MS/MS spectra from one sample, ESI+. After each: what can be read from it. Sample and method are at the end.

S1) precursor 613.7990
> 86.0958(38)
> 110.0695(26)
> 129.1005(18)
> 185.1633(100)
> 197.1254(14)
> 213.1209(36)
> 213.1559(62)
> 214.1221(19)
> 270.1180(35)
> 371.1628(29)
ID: By mass alone: 86.0958 C5H12N+. No formula scored well. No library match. Eluted at 3.3 min.

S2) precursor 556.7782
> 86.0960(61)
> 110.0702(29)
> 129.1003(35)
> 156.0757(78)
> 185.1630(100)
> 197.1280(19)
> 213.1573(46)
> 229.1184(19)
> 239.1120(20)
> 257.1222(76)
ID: By mass alone: 86.0960 C5H12N+. No formula scored well. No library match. Eluted at 3.4 min.

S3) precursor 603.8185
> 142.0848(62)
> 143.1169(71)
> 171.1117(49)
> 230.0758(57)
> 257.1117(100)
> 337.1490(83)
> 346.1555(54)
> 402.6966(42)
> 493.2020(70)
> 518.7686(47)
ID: No formula scored well. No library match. Eluted at 3.6 min.

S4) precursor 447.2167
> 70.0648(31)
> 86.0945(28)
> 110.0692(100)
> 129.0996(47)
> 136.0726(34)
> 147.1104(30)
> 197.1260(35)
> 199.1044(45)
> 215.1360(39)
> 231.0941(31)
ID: By mass alone: 70.0648 C4H8N+. No formula scored well. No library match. Eluted at 3.2 min.

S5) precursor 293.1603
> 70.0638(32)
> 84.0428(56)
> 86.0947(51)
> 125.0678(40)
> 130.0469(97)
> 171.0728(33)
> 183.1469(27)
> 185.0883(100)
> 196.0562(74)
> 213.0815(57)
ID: By mass alone: 70.0638 C4H8N+. No formula scored well. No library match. Eluted at 3.2 min.

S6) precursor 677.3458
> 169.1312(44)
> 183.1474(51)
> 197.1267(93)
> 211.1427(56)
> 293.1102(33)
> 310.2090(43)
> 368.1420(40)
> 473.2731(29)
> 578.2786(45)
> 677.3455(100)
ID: No formula scored well. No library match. Eluted at 3.4 min.

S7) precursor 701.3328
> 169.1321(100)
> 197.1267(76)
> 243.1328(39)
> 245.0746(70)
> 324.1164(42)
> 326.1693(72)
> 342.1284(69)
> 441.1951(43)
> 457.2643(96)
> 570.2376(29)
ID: No formula scored well. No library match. Eluted at 3.7 min.

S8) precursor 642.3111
> 110.0702(29) C5H8N3+
> 143.1169(99) C7H15N2O+
> 171.1111(100) C8H15N2O2+
> 185.1636(27) C10H21N2O+
> 229.1167(32)
> 239.1119(33)
> 270.1174(68)
> 270.1785(60)
> 328.1837(19)
> 371.1661(40)
ID: Tentative composition C30H45N5NaO9+. Another ion of the same compound would help confirm this. Estimated probability 0.60. Eluted at 3.5 min.

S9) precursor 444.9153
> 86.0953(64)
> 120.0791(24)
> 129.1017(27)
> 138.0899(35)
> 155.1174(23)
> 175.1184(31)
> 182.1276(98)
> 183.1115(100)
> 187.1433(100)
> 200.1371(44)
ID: By mass alone: 86.0953 C5H12N+. No formula scored well. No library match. Eluted at 3.6 min.

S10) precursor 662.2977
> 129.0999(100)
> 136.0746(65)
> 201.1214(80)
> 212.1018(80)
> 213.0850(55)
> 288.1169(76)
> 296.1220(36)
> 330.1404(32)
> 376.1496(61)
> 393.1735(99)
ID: No formula scored well. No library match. Eluted at 3.5 min.

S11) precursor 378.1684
> 84.0798(9) C5H10N+
> 86.0962(26) C5H12N+
> 129.1013(20)
> 141.1004(16) C7H13N2O+
> 156.1005(28) C8H14NO2+
> 183.1120(14) C9H15N2O2+
> 184.0989(13) C12H12N2+•
> 201.1227(100) C9H17N2O3+
> 202.1272(10)
> 213.1214(11) C10H17N2O3+
ID: C15H28N3O6S+; most likely C15H27N3O6S as [M+H]+. No structure assigned. Likely class: Polypeptides. Estimated probability 0.95. Eluted at 3.0 min.
Ranked candidates for C15H27N3O6S [M+H]+: Asp-Leu-Met, CSCCC(NC(=O)C(CC(C)C)NC(=O)C(N)CC(=O)O)C(=O)O, p=0.06; Asp-Ile-Met, CCC(C)C(NC(=O)C(N)CC(=O)O)C(=O)NC(CCSC)C(=O)O, p=0.06; other, p=0.88

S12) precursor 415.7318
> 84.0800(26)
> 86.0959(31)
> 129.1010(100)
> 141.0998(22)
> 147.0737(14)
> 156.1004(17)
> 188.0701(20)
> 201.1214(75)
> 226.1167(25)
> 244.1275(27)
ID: By mass alone: 86.0959 C5H12N+, 84.0800 C5H10N+. No formula scored well. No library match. Eluted at 3.5 min.

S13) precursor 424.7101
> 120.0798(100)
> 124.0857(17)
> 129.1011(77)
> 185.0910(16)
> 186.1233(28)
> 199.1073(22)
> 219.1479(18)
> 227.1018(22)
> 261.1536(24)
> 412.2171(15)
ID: No formula scored well. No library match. Eluted at 2.9 min.

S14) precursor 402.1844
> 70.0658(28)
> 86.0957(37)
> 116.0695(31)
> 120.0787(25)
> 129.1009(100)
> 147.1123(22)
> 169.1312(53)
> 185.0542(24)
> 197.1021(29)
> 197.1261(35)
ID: By mass alone: 116.0695 C5H10NO2+, 86.0957 C5H12N+, 70.0658 C4H8N+. No formula scored well. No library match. Eluted at 3.3 min.

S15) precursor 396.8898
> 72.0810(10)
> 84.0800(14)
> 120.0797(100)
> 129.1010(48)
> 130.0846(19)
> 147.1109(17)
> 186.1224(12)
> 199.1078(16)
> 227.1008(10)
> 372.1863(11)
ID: By mass alone: 147.1109 C6H15N2O2+, 84.0800 C5H10N+, 72.0810 C4H10N+. No formula scored well. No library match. Eluted at 3.5 min.

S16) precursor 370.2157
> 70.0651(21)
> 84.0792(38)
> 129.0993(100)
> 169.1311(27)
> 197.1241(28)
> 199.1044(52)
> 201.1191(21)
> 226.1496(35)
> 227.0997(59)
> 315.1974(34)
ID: By mass alone: 84.0792 C5H10N+, 70.0651 C4H8N+. No formula scored well. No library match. Eluted at 3.2 min.

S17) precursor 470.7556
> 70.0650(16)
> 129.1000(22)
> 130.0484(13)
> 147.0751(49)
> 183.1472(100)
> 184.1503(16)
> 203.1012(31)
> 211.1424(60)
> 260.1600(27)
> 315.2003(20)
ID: By mass alone: 147.0751 C5H11N2O3+, 70.0650 C4H8N+. No formula scored well. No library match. Eluted at 3.1 min.

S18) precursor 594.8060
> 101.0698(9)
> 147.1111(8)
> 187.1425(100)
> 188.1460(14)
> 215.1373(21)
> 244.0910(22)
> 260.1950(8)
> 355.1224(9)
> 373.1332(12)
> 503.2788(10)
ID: By mass alone: 147.1111 C6H15N2O2+, 101.0698 C4H9N2O+. No formula scored well. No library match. Eluted at 3.5 min.

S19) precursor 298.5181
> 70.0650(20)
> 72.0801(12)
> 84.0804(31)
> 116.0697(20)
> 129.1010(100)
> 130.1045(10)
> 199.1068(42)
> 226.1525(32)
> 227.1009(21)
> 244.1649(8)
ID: By mass alone: 84.0804 C5H10N+, 72.0801 C4H10N+, 70.0650 C4H8N+. No formula scored well. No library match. Eluted at 3.0 min.

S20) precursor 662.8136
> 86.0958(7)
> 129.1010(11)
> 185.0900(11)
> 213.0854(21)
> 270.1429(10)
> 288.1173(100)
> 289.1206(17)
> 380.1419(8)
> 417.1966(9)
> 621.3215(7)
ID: By mass alone: 86.0958 C5H12N+. No formula scored well. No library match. Eluted at 3.5 min.

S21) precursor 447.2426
> 86.0960(54) C5H12N+
> 87.0982(5)
> 129.1010(10)
> 156.1008(6) C8H14NO2+
> 183.1120(16) C9H15N2O2+
> 201.1217(100) C9H17N2O3+
> 202.1248(10)
> 219.1320(16) C9H19N2O4+
> 229.1165(42) C10H17N2O4+
> 230.1204(5)
ID: [M+H]+ of C19H34N4O8; a weak lead is Asp-Leu-Leu-Ser, CC(C)CC(NC(=O)C(N)CC(=O)O)C(=O)NC(CC(C)C)C(=O)NC(CO)C(=O)O or something close to it. Likely class: Polypeptides. Estimated probability 0.52. Eluted at 3.0 min.

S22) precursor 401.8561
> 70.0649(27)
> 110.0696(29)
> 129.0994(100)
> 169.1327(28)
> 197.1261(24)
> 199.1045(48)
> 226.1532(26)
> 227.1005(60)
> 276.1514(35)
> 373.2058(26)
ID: By mass alone: 70.0649 C4H8N+. No formula scored well. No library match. Eluted at 3.1 min.

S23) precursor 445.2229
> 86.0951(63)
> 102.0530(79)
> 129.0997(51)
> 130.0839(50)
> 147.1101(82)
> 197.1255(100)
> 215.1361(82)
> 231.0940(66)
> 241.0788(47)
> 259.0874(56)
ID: By mass alone: 86.0951 C5H12N+. No formula scored well. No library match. Eluted at 3.2 min.

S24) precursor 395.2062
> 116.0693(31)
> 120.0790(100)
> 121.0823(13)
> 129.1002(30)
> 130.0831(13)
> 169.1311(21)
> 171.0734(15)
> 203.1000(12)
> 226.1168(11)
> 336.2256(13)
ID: By mass alone: 116.0693 C5H10NO2+. No formula scored well. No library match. Eluted at 3.1 min.

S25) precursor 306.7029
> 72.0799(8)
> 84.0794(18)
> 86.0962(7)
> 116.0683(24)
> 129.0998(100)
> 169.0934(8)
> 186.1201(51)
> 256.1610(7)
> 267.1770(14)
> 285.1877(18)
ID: By mass alone: 86.0962 C5H12N+, 84.0794 C5H10N+, 72.0799 C4H10N+. No formula scored well. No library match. Eluted at 3.2 min.

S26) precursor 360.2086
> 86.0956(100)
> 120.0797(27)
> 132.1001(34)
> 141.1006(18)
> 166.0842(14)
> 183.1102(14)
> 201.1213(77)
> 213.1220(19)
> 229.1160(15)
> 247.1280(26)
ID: By mass alone: 86.0956 C5H12N+. No formula scored well. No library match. Eluted at 3.5 min.

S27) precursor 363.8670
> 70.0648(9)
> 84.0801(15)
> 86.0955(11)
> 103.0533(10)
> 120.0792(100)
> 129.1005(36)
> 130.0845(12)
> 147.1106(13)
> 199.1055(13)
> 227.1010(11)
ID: By mass alone: 86.0955 C5H12N+, 84.0801 C5H10N+, 70.0648 C4H8N+. No formula scored well. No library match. Eluted at 3.3 min.

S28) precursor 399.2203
> 70.0652(30) C4H8N+
> 84.0799(23) C5H10N+
> 110.0696(35) C5H8N3+
> 129.1011(100)
> 199.1049(72)
> 201.1211(24) C9H17N2O3+
> 226.1536(63) C11H20N3O2+
> 227.1010(77) C10H15N2O4+
> 276.1516(46)
> 373.2034(57)
ID: Tentative composition C18H31N4O6+. The call may need more than this one scan. Estimated probability 0.63. Eluted at 3.1 min.

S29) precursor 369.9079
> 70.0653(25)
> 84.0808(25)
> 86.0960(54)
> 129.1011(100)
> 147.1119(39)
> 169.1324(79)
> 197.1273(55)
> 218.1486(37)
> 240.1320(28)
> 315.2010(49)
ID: By mass alone: 86.0960 C5H12N+, 84.0808 C5H10N+, 70.0653 C4H8N+. No formula scored well. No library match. Eluted at 3.6 min.

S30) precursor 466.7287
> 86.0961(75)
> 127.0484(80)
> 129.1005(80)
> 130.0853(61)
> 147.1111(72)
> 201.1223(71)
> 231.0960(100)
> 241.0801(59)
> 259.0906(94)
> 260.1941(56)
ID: By mass alone: 147.1111 C6H15N2O2+, 86.0961 C5H12N+. No formula scored well. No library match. Eluted at 3.4 min.

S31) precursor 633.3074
> 86.0959(26) C5H12N+
> 157.1329(7) C8H17N2O+
> 201.1236(18) C9H17N2O3+
> 229.1181(33)
> 270.1093(9)
> 310.1771(9)
> 344.1449(100) C14H22N3O7+
> 345.1459(17)
> 415.1828(17) C17H27N4O8+
> 429.2350(15)
ID: Tentative composition C26H45N6O12+. Estimated probability 0.69. Eluted at 3.0 min.

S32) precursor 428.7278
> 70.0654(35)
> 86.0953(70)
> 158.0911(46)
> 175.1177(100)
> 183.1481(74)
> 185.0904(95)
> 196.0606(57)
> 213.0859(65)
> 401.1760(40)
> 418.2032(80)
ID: By mass alone: 86.0953 C5H12N+, 70.0654 C4H8N+. No formula scored well. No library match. Eluted at 3.0 min.

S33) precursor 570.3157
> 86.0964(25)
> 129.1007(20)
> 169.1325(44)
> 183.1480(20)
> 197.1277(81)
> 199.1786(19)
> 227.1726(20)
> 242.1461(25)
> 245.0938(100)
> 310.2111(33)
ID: By mass alone: 86.0964 C5H12N+. No formula scored well. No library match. Eluted at 3.7 min.

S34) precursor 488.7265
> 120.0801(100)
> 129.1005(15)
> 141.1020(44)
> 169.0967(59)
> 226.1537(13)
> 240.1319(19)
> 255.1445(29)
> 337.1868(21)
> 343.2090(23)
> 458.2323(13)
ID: By mass alone: 120.0801 C8H10N+. No formula scored well. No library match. Eluted at 3.0 min.

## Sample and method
Source given for the study: food metagenome
Acquired on: maXis
Material: beef
Extract: ethanol
Method: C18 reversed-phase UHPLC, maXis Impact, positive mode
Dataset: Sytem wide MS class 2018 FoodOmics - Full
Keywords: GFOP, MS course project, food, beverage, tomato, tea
